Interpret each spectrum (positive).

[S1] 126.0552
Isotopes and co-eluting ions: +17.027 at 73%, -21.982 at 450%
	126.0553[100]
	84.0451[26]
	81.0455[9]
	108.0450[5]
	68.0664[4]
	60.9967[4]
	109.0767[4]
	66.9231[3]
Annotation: Likely formula C6H7NO2 ([M+H]+, ion C6H8NO2+). Estimated probability 0.82. tR 4.4 min. Energy setting: 35.
Assigned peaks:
- 84.0451 = C4H6NO+ (loss of C2H2O)
- 108.0450 = C6H6NO+ (loss of H2O)
- 126.0553 = precursor

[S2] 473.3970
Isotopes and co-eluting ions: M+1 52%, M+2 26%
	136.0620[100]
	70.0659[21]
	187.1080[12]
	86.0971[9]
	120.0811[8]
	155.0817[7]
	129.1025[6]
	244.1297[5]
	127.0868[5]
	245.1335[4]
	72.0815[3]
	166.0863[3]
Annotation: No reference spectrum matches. No formula scored well. Fragments with one fitting formula: 155.0817 C7H11N2O2+, 136.0620 C5H6N5+, 129.1025 C6H13N2O+, 120.0811 C8H10N+, 86.0971 C5H12N+, 70.0659 C4H8N+. Commonly read as 136.0620 (protonated adenine), 70.0659 (proline immonium), though other structures fit. tR 4.5 min. Energy setting: 35.

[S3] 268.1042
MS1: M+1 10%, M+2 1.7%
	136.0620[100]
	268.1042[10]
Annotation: Tentatively Adenosine, Nc1ncnc2c1ncn2C1OC(CO)C(O)C1O or a related isomer (C10H13N5O4, [M+H]+). Estimated probability 0.52. tR 4.5 min. Energy setting: 35.
Possible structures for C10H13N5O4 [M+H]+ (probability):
- Adenosine, Nc1ncnc2c1ncn2C1OC(CO)C(O)C1O: 0.36
- 2-(6-aminopurin-9-yl)-5-methoxyoxolane-3,4-diol, COC1OC(n2cnc3c(N)ncnc32)C(O)C1O: 0.06
- 2-(hydroxymethyl)-5-(2-imino-1H-purin-9-yl)oxolane-3,4-diol, N=c1nc2c(c[nH]1)ncn2C1OC(CO)C(O)C1O: 0.04
- other: 0.54
Assigned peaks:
- 136.0620 = C5H6N5+ (loss of C5H8O4)
- 268.1042 = precursor

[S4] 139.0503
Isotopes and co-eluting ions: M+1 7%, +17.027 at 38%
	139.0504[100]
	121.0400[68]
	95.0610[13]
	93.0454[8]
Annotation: [M+H]+ of C6H6N2O2; probably Urocanic acid, O=C(O)C=Cc1cnc[nH]1 or a near isomer. Likely class: Azoles. Estimated probability 0.75. tR 4.5 min. Energy setting: 35.
Possible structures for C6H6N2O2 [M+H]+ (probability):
- Urocanic acid, O=C(O)C=Cc1cnc[nH]1: 0.40
- other: 0.60
Assigned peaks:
- 93.0454 = C5H5N2+ (loss of CH2O2)
- 95.0610 = C5H7N2+ (loss of CO2)
- 121.0400 = C6H5N2O+ (loss of H2O)
- 139.0504 = precursor

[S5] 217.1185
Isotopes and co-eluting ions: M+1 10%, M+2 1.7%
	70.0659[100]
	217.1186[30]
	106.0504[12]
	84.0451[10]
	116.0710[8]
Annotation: Tentatively prolylthreonine, CC(O)C(NC(=O)C1CCCN1)C(=O)O or a related isomer (C9H16N2O4, [M+H]+). Likely class: Carboxylic acids and derivatives. Estimated probability 0.67. tR 4.4 min. Energy setting: 35.
Possible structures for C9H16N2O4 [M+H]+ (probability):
- prolylthreonine, CC(O)C(NC(=O)C1CCCN1)C(=O)O: 0.67
- CC(CO)(NC(=O)C1CCCN1)C(=O)O: 0.03
- other: 0.30
Assigned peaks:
- 70.0659 = C4H8N+ (loss of C5H9NO4)
- 84.0451 = C4H6NO+ (loss of C5H11NO3)
- 106.0504 = C3H8NO3+ (loss of C6H9NO)
- 116.0710 = C5H10NO2+ (loss of C4H7NO2)
- 217.1186 = precursor

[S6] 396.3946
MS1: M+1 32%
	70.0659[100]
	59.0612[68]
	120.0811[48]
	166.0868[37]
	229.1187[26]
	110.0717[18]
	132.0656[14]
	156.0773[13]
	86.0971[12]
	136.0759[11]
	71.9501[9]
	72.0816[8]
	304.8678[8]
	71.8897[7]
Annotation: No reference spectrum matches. No formula scored well. Fragments with one fitting formula: 156.0773 C6H10N3O2+, 136.0759 C8H10NO+, 132.0656 C5H10NO3+, 120.0811 C8H10N+, 110.0717 C5H8N3+, 86.0971 C5H12N+, 72.0816 C4H10N+, 70.0659 C4H8N+. Commonly read as 120.0811 (phenylalanine immonium), 110.0717 (histidine immonium), 70.0659 (proline immonium), though other structures fit. tR 4.5 min. Energy setting: 35.

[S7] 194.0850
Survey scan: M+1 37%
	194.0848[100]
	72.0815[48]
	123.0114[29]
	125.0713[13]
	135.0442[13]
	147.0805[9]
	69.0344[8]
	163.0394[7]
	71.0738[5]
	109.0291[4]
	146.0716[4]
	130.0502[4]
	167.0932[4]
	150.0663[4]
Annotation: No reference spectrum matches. No formula scored well. Fragments with one fitting formula: 72.0815 C4H10N+. tR 4.4 min. Energy setting: 35.

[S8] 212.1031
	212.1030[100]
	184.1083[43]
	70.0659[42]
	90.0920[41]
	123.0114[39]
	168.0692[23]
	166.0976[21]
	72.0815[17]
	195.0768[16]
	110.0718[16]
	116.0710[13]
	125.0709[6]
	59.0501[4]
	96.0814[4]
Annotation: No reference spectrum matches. Formula candidates: C9H14N3O3+ 0.97. The first would be C9H13N3O3 as [M+H]+. Under C9H14N3O3+: fragments: 195.0768 C9H11N2O3+, 184.1083 C8H14N3O2+, 166.0976 C8H12N3O+, 125.0709 C6H9N2O+, 116.0710 C5H10NO2+, 110.0718 C5H8N3+, 96.0814 C6H10N+, 72.0815 C4H10N+, 70.0659 C4H8N+, 59.0501 C3H7O+. Neutral losses: NH3 to 195.0768, CO to 184.1083, CH2O2 to 166.0976. The spectrum may be mixed. tR 4.6 min. Energy setting: 35.

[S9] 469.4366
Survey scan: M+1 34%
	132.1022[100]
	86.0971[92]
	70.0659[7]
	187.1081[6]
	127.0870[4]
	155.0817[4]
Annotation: Tentative composition C28H57N2O3+. Likely class: Carboxylic acids and derivatives. Estimated probability 0.87. tR 4.5 min. Energy setting: 35.
Assigned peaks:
- 70.0659 = C4H8N+
- 86.0971 = C5H12N+
- 127.0870 = C6H11N2O+
- 132.1022 = C6H14NO2+
- 155.0817 = C7H11N2O2+
- 187.1081 = C8H15N2O3+

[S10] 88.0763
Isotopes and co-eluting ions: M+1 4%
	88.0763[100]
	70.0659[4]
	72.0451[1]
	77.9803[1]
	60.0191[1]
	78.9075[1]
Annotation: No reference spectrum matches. No formula scored well. Neutral losses: H2O to 70.0659. Fragments with one fitting formula: 72.0451 C3H6NO+, 70.0659 C4H8N+. Commonly read as 70.0659 (proline immonium), though other structures fit. tR 4.4 min. Energy setting: 35.

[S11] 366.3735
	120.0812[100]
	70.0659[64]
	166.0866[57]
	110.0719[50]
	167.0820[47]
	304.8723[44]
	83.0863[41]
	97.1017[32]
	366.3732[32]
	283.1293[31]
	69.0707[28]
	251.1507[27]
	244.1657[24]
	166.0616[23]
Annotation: The ion is C24H48NO+. A better scan would help confirm this. The spectrum may be mixed. tR 4.4 min. Energy setting: 35.

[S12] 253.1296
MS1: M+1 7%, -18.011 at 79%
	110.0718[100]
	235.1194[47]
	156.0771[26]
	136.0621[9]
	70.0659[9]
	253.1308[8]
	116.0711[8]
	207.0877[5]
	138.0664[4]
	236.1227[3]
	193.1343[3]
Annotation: Tentatively Histidylproline, NC(Cc1c[nH]cn1)C(=O)N1CCCC1C(=O)O or a related isomer (C11H16N4O3, [M+H]+). Likely class: Carboxylic acids and derivatives. Estimated probability 0.65. tR 4.5 min. Energy setting: 35.
Possible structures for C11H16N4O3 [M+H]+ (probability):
- Histidylproline, NC(Cc1c[nH]cn1)C(=O)N1CCCC1C(=O)O: 0.43
- Pro-His, O=C(O)C(Cc1cnc[nH]1)NC(=O)C1CCCN1: 0.03
- other: 0.54
Assigned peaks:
- 70.0659 = C4H8N+ (loss of C7H9N3O3)
- 110.0718 = C5H8N3+ (loss of C6H9NO3)
- 116.0711 = C5H10NO2+ (loss of C6H7N3O)
- 138.0664 = C6H8N3O+ (loss of C5H9NO2)
- 156.0771 = C6H10N3O2+ (loss of C5H7NO)
- 207.0877 = C9H11N4O2+ (loss of C2H6O)
- 235.1194 = C11H15N4O2+ (loss of H2O)
- 253.1308 = precursor

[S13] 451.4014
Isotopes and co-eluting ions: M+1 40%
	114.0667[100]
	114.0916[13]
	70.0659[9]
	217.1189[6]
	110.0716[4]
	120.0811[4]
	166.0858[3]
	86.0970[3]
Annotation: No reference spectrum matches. Formula candidates: C26H51N4O2+ 0.18. Fragments with one fitting formula: 114.0916 C6H12NO+, 114.0667 C4H8N3O+, 70.0659 C4H8N+. tR 4.5 min. Energy setting: 35.

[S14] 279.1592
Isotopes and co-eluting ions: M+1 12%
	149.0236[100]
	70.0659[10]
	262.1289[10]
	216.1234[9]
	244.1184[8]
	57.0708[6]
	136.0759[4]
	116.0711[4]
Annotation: Likely formula C16H22O4 ([M+H]+, ion C16H23O4+). Likely class: Benzene and substituted derivatives. Estimated probability 0.86. tR 4.6 min. Energy setting: 35.
Possible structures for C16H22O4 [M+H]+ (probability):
- Dibutyl phthalate, CCCCOC(=O)c1ccccc1C(=O)OCCCC: 0.26
- Diisobutyl phthalate, CC(C)COC(=O)c1ccccc1C(=O)OCC(C)C: 0.12
- Octyl hydrogen phthalate, CCCCCCCCOC(=O)c1ccccc1C(=O)O: 0.07
- other: 0.55
Assigned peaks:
- 57.0708 = C4H9+
- 149.0236 = C8H5O3+ (loss of C8H18O)

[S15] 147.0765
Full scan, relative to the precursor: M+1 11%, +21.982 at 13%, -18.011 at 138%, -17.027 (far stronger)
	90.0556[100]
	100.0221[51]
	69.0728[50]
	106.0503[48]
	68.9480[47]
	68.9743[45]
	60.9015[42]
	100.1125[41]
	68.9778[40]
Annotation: Tentative composition C5H11N2O3+. tR 4.5 min. Energy setting: 35.

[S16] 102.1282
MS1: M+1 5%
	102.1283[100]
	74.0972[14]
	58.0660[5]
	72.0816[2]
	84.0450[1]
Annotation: [M+H]+ of C6H15N; best candidate, uncertain: Triethylamine, CCN(CC)CC. Likely class: Organonitrogen compounds. Estimated probability 0.55. tR 4.5 min. Energy setting: 35.
Possible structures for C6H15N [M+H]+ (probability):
- Triethylamine, CCN(CC)CC: 0.55
- other: 0.45
Assigned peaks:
- 58.0660 = C3H8N+ (loss of C3H8)
- 72.0816 = C4H10N+ (loss of C2H6)
- 74.0972 = C4H12N+ (loss of C2H4)
- 102.1283 = precursor

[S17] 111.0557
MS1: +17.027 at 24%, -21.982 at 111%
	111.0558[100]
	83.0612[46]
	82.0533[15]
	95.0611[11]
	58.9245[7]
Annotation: Likely formula C5H6N2O ([M+H]+, ion C5H7N2O+). A better scan would help confirm this. Estimated probability 0.80. tR 4.4 min. Energy setting: 35.
Possible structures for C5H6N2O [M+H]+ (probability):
- 1-Acetylimidazole, CC(=O)n1ccnc1: 0.24
- Imidazole-4-acetaldehyde, O=CCc1c[nH]cn1: 0.05
- other: 0.71
Assigned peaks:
- 83.0612 = C4H7N2+ (loss of CO)
- 111.0558 = precursor

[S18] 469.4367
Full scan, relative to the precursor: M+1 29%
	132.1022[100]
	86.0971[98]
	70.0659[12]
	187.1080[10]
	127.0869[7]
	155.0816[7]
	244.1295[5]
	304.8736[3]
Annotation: Tentative composition C28H57N2O3+. Likely class: Carboxylic acids and derivatives. Estimated probability 0.87. tR 4.4 min. Energy setting: 35.
Assigned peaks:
- 70.0659 = C4H8N+
- 86.0971 = C5H12N+
- 127.0869 = C6H11N2O+
- 132.1022 = C6H14NO2+
- 155.0816 = C7H11N2O2+
- 187.1080 = C8H15N2O3+

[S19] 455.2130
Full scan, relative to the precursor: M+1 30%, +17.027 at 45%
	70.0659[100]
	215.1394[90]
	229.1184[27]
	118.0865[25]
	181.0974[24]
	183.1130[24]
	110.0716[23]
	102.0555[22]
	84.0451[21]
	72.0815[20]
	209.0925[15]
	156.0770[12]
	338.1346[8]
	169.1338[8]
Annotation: Likely formula C20H30N4O8 ([M+H]+, ion C20H31N4O8+). Estimated probability 0.88. tR 4.5 min. Energy setting: 35.
Possible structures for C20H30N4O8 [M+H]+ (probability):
- CC(C)C(NC(=O)C1CCCN1C(=O)C(CCC(=O)O)NC(=O)C1CCC(=O)N1)C(=O)O (in silico): 0.20
- other: 0.80
Assigned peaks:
- 70.0659 = C4H8N+
- 72.0815 = C4H10N+
- 84.0451 = C4H6NO+
- 102.0555 = C4H8NO2+
- 110.0716 = C5H8N3+
- 118.0865 = C5H12NO2+
- 156.0770 = C6H10N3O2+
- 169.1338 = C9H17N2O+
- 181.0974 = C9H13N2O2+
- 183.1130 = C9H15N2O2+
- 209.0925 = C10H13N2O3+
- 215.1394 = C10H19N2O3+
- 229.1184 = C10H17N2O4+

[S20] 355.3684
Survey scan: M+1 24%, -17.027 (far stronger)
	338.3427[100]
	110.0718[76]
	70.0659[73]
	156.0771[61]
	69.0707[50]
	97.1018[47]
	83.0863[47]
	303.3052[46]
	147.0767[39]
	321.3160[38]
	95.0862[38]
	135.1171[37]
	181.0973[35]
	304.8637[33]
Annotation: Tentatively the lipid FA 22:1 amide (C22H43NO, [M+NH4]+). This ion alone may not settle the call. Estimated probability 0.57. tR 4.5 min. Energy setting: 35.
Assigned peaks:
- 69.0707 = C5H9+
- 70.0659 = C4H8N+
- 83.0863 = C6H11+
- 95.0862 = C7H11+
- 97.1018 = C7H13+
- 135.1171 = C10H15+
- 338.3427 = C22H44NO+ (loss of NH3)

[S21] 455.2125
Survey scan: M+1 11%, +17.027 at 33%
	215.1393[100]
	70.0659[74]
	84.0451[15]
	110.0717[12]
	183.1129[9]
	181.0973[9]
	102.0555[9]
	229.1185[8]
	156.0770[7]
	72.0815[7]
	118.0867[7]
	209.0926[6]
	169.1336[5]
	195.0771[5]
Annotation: Likely formula C20H30N4O8 ([M+H]+, ion C20H31N4O8+). Estimated probability 0.84. tR 4.4 min. Energy setting: 35.
Possible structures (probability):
- CC(C)C(NC(=O)C1CCCN1C(=O)C(CCC(=O)O)NC(=O)C1CCC(=O)N1)C(=O)O as [M+H]+ (in silico): 0.13
- CC(C)C(NC(=O)C1CCCN1C(=O)C(CCC(=O)O)NC(=O)C(N)CCC(=O)O)C(=O)O as [M+H-H2O]+ (in silico): 0.03
- other: 0.84
Assigned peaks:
- 70.0659 = C4H8N+
- 72.0815 = C4H10N+
- 84.0451 = C4H6NO+
- 102.0555 = C4H8NO2+
- 110.0717 = C5H8N3+
- 118.0867 = C5H12NO2+
- 156.0770 = C6H10N3O2+
- 169.1336 = C9H17N2O+
- 181.0973 = C9H13N2O2+
- 183.1129 = C9H15N2O2+
- 195.0771 = C9H11N2O3+
- 209.0926 = C10H13N2O3+
- 215.1393 = C10H19N2O3+
- 229.1185 = C10H17N2O4+

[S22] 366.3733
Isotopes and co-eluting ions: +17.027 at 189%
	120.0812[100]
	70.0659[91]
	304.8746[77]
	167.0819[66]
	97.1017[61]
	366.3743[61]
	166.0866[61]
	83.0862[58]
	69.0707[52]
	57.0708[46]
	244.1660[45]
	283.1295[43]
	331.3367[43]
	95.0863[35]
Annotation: The ion is C24H48NO+. Likely class: Fatty Acyls. Estimated probability 0.95. tR 4.6 min. Energy setting: 35.
Assigned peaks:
- 57.0708 = C4H9+
- 69.0707 = C5H9+
- 70.0659 = C4H8N+
- 83.0862 = C6H11+
- 95.0863 = C7H11+
- 97.1017 = C7H13+
- 331.3367 = C24H43+ (loss of H2O + NH3)
- 366.3743 = precursor

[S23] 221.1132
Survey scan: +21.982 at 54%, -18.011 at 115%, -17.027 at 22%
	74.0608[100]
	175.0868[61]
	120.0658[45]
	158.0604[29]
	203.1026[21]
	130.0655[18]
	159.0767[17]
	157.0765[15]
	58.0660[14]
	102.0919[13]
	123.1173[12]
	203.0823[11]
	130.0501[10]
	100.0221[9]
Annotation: [M+H]+ of C8H16N2O5; probably threonyl-threonine, CC(O)C(N)C(=O)NC(C(=O)O)C(C)O or a near isomer. Likely class: Carboxylic acids and derivatives. Estimated probability 0.71. tR 4.5 min. Energy setting: 35.
Possible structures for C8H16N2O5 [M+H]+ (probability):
- threonyl-threonine, CC(O)C(N)C(=O)NC(C(=O)O)C(C)O: 0.71
- other: 0.29
Assigned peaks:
- 58.0660 = C3H8N+ (loss of C5H9NO5)
- 74.0608 = C3H8NO+ (loss of C5H9NO4)
- 102.0919 = C5H12NO+ (loss of C3H5NO4)
- 120.0658 = C4H10NO3+ (loss of C4H7NO2)
- 130.0501 = C5H8NO3+ (loss of C3H9NO2)
- 159.0767 = C6H11N2O3+ (loss of C2H6O2)
- 203.1026 = C8H15N2O4+ (loss of H2O)

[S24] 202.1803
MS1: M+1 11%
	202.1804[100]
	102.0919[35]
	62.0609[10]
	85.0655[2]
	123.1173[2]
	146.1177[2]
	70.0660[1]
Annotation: Likely 4-Hydroxy-1-(2-hydroxyethyl)-2,2,6,6-tetramethylpiperidine, CC1(C)CC(O)CC(C)(C)N1CCO (C11H23NO2, [M+H]+). Likely class: Piperidines. Estimated probability 0.78. tR 4.5 min. Energy setting: 35.
Possible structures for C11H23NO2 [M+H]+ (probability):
- 4-Hydroxy-1-(2-hydroxyethyl)-2,2,6,6-tetramethylpiperidine, CC1(C)CC(O)CC(C)(C)N1CCO: 0.78
- 1-(2-hydroxyethyl)-2,2,5,6-tetramethylpiperidin-4-ol, CC1C(O)CC(C)(C)N(CCO)C1C: 0.04
- 1-(2-hydroxyethyl)-2,2,5,5-tetramethylpiperidin-4-ol, CC1(C)CN(CCO)C(C)(C)CC1O: 0.04
- other: 0.14
Assigned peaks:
- 62.0609 = C2H8NO+ (loss of C9H16O)
- 85.0655 = C5H9O+ (loss of C6H15NO)
- 102.0919 = C5H12NO+ (loss of C6H12O)
- 123.1173 = C9H15+ (loss of C2H9NO2)
- 146.1177 = C7H16NO2+ (loss of C4H8)
- 202.1804 = precursor

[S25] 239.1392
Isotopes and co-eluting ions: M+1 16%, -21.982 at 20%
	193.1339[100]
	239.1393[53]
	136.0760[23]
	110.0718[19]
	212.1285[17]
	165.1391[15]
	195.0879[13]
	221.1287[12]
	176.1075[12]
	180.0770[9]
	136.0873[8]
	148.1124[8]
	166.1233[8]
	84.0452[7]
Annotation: [M+H]+ of C12H18N2O3; probably NCCCNC(Cc1ccc(O)cc1)C(=O)O or a near isomer. Estimated probability 0.85. tR 4.4 min. Energy setting: 35.
Possible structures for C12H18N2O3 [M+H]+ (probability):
- NCCCNC(Cc1ccc(O)cc1)C(=O)O: 0.49
- other: 0.51
Assigned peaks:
- 84.0452 = C4H6NO+ (loss of C8H13NO2)
- 136.0760 = C8H10NO+ (loss of C4H9NO2)
- 148.1124 = C10H14N+ (loss of C2H5NO3)
- 165.1391 = C10H17N2+ (loss of C2H2O3)
- 166.1233 = C10H16NO+ (loss of C2H3NO2)
- 176.1075 = C11H14NO+ (loss of CH5NO2)
- 193.1339 = C11H17N2O+ (loss of CH2O2)
- 212.1285 = C11H18NO3+ (loss of HCN)
- 221.1287 = C12H17N2O2+ (loss of H2O)
- 239.1393 = precursor

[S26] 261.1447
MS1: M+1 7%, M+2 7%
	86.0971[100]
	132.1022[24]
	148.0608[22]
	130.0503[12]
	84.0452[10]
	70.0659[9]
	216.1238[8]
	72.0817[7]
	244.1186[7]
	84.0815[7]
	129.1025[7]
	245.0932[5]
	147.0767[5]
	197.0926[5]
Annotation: Likely formula C11H20N2O5 ([M+H]+, ion C11H21N2O5+). Likely class: Carboxylic acids and derivatives. A better scan would help confirm this. Estimated probability 0.89. tR 4.4 min. Energy setting: 35.
Assigned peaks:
- 70.0659 = C4H8N+ (loss of C7H13NO5)
- 72.0817 = C4H10N+ (loss of C7H11NO5)
- 84.0452 = C4H6NO+ (loss of C7H15NO4)
- 84.0815 = C5H10N+ (loss of C6H11NO5)
- 86.0971 = C5H12N+ (loss of C6H9NO5)
- 129.1025 = C6H13N2O+ (loss of C5H8O4)
- 130.0503 = C5H8NO3+ (loss of C6H13NO2)
- 132.1022 = C6H14NO2+ (loss of C5H7NO3)
- 147.0767 = C5H11N2O3+ (loss of C6H10O2)
- 148.0608 = C5H10NO4+ (loss of C6H11NO)
- 197.0926 = C9H13N2O3+ (loss of C2H8O2)
- 216.1238 = C10H18NO4+ (loss of CH3NO)
- 244.1186 = C11H18NO5+ (loss of NH3)

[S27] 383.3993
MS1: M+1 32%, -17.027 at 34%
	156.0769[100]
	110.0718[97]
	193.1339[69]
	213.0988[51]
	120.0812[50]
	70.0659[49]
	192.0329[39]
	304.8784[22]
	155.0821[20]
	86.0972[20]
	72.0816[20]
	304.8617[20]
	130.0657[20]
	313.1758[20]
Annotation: Tentative composition C24H51N2O+. This ion alone may not settle the call. tR 4.4 min. Energy setting: 35.

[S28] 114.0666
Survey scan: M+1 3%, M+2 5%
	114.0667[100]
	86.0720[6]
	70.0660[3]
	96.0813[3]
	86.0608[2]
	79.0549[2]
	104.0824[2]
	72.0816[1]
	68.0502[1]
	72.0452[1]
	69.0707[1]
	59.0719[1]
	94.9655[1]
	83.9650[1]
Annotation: [M+H]+ of C4H7N3O; best candidate, uncertain: Creatinine, CN1CC(=O)NC1=N. tR 4.4 min. Energy setting: 35.

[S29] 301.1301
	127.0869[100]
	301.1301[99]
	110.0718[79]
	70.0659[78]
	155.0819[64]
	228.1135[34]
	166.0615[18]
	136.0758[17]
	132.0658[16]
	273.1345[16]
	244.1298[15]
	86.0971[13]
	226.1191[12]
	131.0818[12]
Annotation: The ion is C15H17N4O3+. Likely class: Carboxylic acids and derivatives. A better scan would help confirm this. Estimated probability 0.94. The spectrum may be mixed. tR 4.5 min. Energy setting: 35.
Possible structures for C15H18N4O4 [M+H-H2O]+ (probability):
- YH dipeptide, NC(Cc1ccc(O)cc1)C(=O)NC(Cc1cnc[nH]1)C(=O)O: 0.19
- histidyltyrosine, NC(Cc1cnc[nH]1)C(=O)NC(Cc1ccc(O)cc1)C(=O)O: 0.04
- other: 0.77
Assigned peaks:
- 70.0659 = C4H8N+
- 86.0971 = C5H12N+
- 110.0718 = C5H8N3+ (loss of C10H9NO3)
- 127.0869 = C6H11N2O+ (loss of C9H6N2O2)
- 131.0818 = C5H11N2O2+ (loss of C10H6N2O)
- 132.0658 = C5H10NO3+ (loss of C10H7N3)
- 136.0758 = C8H10NO+ (loss of C7H7N3O2)
- 155.0819 = C7H11N2O2+ (loss of C8H6N2O)
- 166.0615 = C7H8N3O2+ (loss of C8H9NO)
- 228.1135 = C13H14N3O+ (loss of C2H3NO2)
- 301.1301 = precursor

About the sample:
Species: Bacteroides fragilis
MS platform: Thermo Q-Exactive HF
Material: microbial cells
Strain: ATCC 25285
Treatment: 13C-labelled inulin tracer
Time: 24 h
Method: HILIC-HRMS
Study: Investigation of polyamine biosynthesis and metabolism in gut microbiome by stale isotope resolved metabolomics
Repository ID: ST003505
